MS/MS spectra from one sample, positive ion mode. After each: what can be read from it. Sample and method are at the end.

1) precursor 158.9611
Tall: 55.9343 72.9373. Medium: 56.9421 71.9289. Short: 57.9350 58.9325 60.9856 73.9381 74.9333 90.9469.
Likely inorganic or metal-containing ion. It comes off at 21.1 min.

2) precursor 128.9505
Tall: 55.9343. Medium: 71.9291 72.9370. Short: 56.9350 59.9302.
Likely inorganic or metal-containing ion. It comes off at 21.1 min.

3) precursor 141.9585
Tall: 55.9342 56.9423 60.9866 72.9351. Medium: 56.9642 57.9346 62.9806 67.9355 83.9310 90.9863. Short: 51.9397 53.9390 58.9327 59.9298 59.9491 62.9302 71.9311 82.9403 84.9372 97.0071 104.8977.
Likely inorganic or metal-containing ion. It comes off at 21.8 min.

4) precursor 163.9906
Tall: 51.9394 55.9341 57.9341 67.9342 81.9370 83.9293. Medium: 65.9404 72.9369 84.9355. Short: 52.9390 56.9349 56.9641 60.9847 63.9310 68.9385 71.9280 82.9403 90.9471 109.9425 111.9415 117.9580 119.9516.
Likely inorganic or metal-containing ion. It comes off at 20.9 min.

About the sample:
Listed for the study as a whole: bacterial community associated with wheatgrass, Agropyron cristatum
Acquired on: Agilent iFunnel 6550 Q-ToF LC/MS System
Study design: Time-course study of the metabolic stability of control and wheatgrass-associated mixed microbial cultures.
Material: mixed microbial culture
Study: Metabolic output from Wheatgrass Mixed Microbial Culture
